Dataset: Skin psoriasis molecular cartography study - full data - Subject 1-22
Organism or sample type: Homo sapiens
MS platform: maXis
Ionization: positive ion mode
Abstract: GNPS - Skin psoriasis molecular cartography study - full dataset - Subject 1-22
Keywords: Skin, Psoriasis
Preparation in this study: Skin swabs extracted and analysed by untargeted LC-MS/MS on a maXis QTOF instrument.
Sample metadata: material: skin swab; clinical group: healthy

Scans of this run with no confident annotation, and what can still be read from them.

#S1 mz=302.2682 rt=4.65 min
(140.1165 | 4)
(149.1346 | 7)
(183.1706 | 6)
(207.1047 | 5)
(233.0349 | 4)
(236.2366 | 7) C16H30N+ (loss of CH6O3)
(246.2209 | 8)
(256.9474 | 6)
(265.2417 | 6)
(266.2480 | 100) C17H32NO+ (loss of 2 H2O)
(267.2548 | 30)
(269.2080 | 6)
(284.2589 | 34) C17H34NO2+ (loss of H2O)
(302.2658 | 16) C17H36NO3+ (precursor)
Result: A weak lead: SPB 17:1;O3, C17H35NO3, [M+H]+.

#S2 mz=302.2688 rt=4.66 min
(95.0860 | 5) C7H11+
(137.0591 | 5)
(151.1087 | 5)
(183.1705 | 11)
(236.2294 | 17)
(239.2659 | 8)
(249.2359 | 6)
(264.2312 | 5)
(266.2459 | 100) C17H32NO+ (loss of 2 H2O)
(267.2498 | 11)
(268.2467 | 5)
(283.0521 | 7)
(283.2059 | 5)
(284.2585 | 28) C17H34NO2+ (loss of H2O)
Result: Tentative composition C17H36NO3+. A better scan would help confirm this.
Ranked candidates for C17H35NO3 [M+H]+: 2-dodecyl-5-(hydroxymethyl)pyrrolidine-3,4-diol, CCCCCCCCCCCCC1NC(CO)C(O)C1O, p=9%; 2-(1-hydroxytridecyl)pyrrolidine-3,4-diol, CCCCCCCCCCCCC(O)C1NCC(O)C1O, p=8%; 2-(hydroxymethyl)-6-undecylpiperidine-3,4-diol, CCCCCCCCCCCC1CC(O)C(O)C(CO)N1, p=6%; not listed, p=77%

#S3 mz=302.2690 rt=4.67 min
(95.0852 | 9) C7H11+
(139.0732 | 9)
(221.2267 | 7) C16H29+ (loss of CH7NO3)
(236.2339 | 16)
(237.2498 | 7)
(248.2426 | 6)
(249.2321 | 7)
(264.2380 | 25)
(266.2485 | 100) C17H32NO+ (loss of 2 H2O)
(267.2593 | 10)
(268.2386 | 8)
(278.1309 | 7)
(284.2578 | 36) C17H34NO2+ (loss of H2O)
(302.2651 | 28) C17H36NO3+ (precursor)
Result: Ion formula C17H36NO3+; adduct and structure open. A better scan would help confirm this.
Ranked candidates for C17H35NO3 [M+H]+: 2-dodecyl-5-(hydroxymethyl)pyrrolidine-3,4-diol, CCCCCCCCCCCCC1NC(CO)C(O)C1O, p=12%; 2-(hydroxymethyl)-6-undecylpiperidine-3,4-diol, CCCCCCCCCCCC1CC(O)C(O)C(CO)N1, p=7%; 2-(1-hydroxytridecyl)pyrrolidine-3,4-diol, CCCCCCCCCCCCC(O)C1NCC(O)C1O, p=6%; not listed, p=75%

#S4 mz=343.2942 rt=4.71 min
(240.2311 | 100) C15H30NO+
(241.2350 | 19)
(343.2946 | 20) C19H39N2O3+ (precursor)
Result: Ion formula C19H39N2O3+; adduct and structure open. A better scan would help confirm this.

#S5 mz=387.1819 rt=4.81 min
(77.0385 | 24) C6H5+
(85.0287 | 27) C4H5O2+
(91.0532 | 24) C7H7+
(92.0608 | 19) C7H8+•
(105.0703 | 100) C8H9+
(106.0712 | 17)
(121.0657 | 43) C8H9O+
(147.0597 | 16)
(228.9357 | 17)
(267.9886 | 16)
(313.1743 | 21)
(319.9225 | 17)
(345.1528 | 16)
(387.1788 | 36) C23H23N4O2+ (precursor)
Result: Tentative composition C23H23N4O2+.
Ranked candidates for C23H22N4O2 [M+H]+: COc1ccc(CNC(=O)c2ccc3c(c2)nnn3Cc2ccccc2C)cc1, p=12%; COc1ccc(Cn2nnc3cc(C(=O)NCc4ccccc4C)ccc32)cc1, p=4%; not listed, p=84%

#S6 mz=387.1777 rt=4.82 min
(103.0549 | 4)
(105.0693 | 100) C8H9+
(106.0746 | 13)
(121.0655 | 26) C8H9O+
(129.0529 | 5)
(130.0589 | 3)
(145.0497 | 3)
(147.0681 | 6)
(267.1318 | 5)
(325.1775 | 4)
(385.1836 | 4)
(387.1821 | 16) C22H27O6+ (precursor)
Result: Likely formula C22H26O6 ([M+H]+, ion C22H27O6+). A better scan would help confirm this.
Ranked candidates for C22H26O6 [M+H]+: Cc1ccc(C2OC3COC(c4ccc(C)cc4)OC3C(C(O)CO)O2)cc1, p=42%; Cc1ccccc1C1OC2COC(c3ccccc3C)OC2C(C(O)CO)O1, p=6%; Cc1ccc(C2OCC(C3OC(c4ccc(C)cc4)OC3C(O)CO)O2)cc1, p=3%; Cc1ccc(C2OCC(C(O)C(O)C3COC(c4ccc(C)cc4)O3)O2)cc1, p=3%; not listed, p=46%

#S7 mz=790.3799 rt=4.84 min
(105.0695 | 25) C8H9+
(121.0645 | 13) C8H9O+
(147.0630 | 4)
(267.1233 | 19) C14H19O5+
(268.1236 | 4)
(387.1807 | 100) C22H27O6+
(388.1819 | 21)
(404.2087 | 33) C22H30NO6+
(405.2082 | 13)
(409.1620 | 19) C24H25O6+
Result: Tentatively Cc1ccc(C2OC3COC(c4ccc(C)cc4)OC3C(C(O)CO)O2)cc1 (C22H26O6, [2M+NH4]+). Another ion of the same compound would help confirm this.

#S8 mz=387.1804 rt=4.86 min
(105.0702 | 100) C8H9+
(106.0725 | 8)
(121.0651 | 17) C8H9O+
(129.0545 | 3)
(147.0588 | 3)
(387.1784 | 14) C22H27O6+ (precursor)
Result: Tentatively Cc1ccc(C2OC3COC(c4ccc(C)cc4)OC3C(C(O)CO)O2)cc1 (C22H26O6, [M+H]+).
Ranked candidates for C22H26O6 [M+H]+: Cc1ccc(C2OC3COC(c4ccc(C)cc4)OC3C(C(O)CO)O2)cc1, p=51%; Cc1ccc(C2OCC(C3OC(c4ccc(C)cc4)OC3C(O)CO)O2)cc1, p=5%; Cc1ccc(C2OCC(C(O)C(O)C3COC(c4ccc(C)cc4)O3)O2)cc1, p=4%; not listed, p=40%

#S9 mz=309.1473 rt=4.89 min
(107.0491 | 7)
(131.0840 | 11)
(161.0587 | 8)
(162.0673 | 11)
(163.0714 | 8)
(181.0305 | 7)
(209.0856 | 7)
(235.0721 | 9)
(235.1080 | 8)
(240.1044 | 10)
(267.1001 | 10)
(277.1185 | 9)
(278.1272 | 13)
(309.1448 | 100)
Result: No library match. Formula: undetermined. Precursor loses C3H6 to 267.1001.

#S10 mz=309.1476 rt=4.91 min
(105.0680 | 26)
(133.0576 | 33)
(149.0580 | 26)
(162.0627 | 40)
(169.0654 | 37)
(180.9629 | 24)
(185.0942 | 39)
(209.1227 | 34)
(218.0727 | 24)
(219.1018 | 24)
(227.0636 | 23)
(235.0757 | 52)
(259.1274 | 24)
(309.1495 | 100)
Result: Tentative composition C20H21O3+. Some main peaks are unassigned, so the spectrum may be mixed.

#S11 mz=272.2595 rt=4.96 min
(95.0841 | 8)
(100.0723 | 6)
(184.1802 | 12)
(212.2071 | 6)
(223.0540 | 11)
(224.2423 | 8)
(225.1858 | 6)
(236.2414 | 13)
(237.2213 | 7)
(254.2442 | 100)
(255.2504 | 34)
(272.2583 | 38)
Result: Ion formula C16H34NO2+; adduct and structure open. A better scan would help confirm this. Some main peaks are unassigned, so the spectrum may be mixed.

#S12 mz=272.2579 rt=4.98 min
(82.0686 | 11)
(95.0827 | 17)
(109.0971 | 12)
(162.0831 | 13)
(173.0771 | 8)
(183.0995 | 6)
(199.0604 | 7)
(215.0899 | 8)
(224.2384 | 8) C15H30N+ (loss of CH4O2)
(236.2361 | 5) C16H30N+ (loss of 2 H2O)
(253.2249 | 8)
(254.2473 | 100) C16H32NO+ (loss of H2O)
(255.2493 | 42)
(272.2554 | 32) C16H34NO2+ (precursor)
Result: Likely formula C16H33NO2 ([M+H]+, ion C16H34NO2+). A better scan would help confirm this.

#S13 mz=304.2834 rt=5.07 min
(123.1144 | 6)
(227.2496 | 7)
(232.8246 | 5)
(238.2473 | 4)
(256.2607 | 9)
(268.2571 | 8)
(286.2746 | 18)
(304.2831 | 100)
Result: Tentative composition C17H38NO3+. A better scan would help confirm this.

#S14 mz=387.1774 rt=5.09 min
(97.0986 | 15)
(105.0710 | 27) C8H9+
(113.0562 | 25)
(114.0589 | 19)
(119.0494 | 100) C8H7O+
(121.0594 | 12)
(132.0604 | 13)
(147.0614 | 14)
(249.1133 | 67) C14H17O4+
(267.1276 | 27)
(268.1215 | 11)
(268.2724 | 15)
(300.1511 | 14)
(357.0937 | 12)
Result: Tentative composition C22H27O6+. A better scan would help confirm this.
Ranked candidates for C22H26O6 [M+H]+: Cc1ccc(C2OCC(C(O)C(O)C3COC(c4ccc(C)cc4)O3)O2)cc1, p=28%; not listed, p=72%

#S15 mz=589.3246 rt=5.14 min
(189.1110 | 13) C9H17O4+
(213.1103 | 18) C11H17O4+
(227.1276 | 69) C12H19O4+
(245.1307 | 12) C19H17+
(383.2063 | 55) C20H31O7+
(397.2148 | 21)
(401.2193 | 100) C20H33O8+
(402.2185 | 38)
(415.2274 | 41)
(416.2349 | 23)
(535.3012 | 13)
(553.3068 | 39)
(571.3094 | 62) C29H47O11+ (loss of H2O)
(572.3083 | 19)
Result: Tentative composition C29H49O12+.
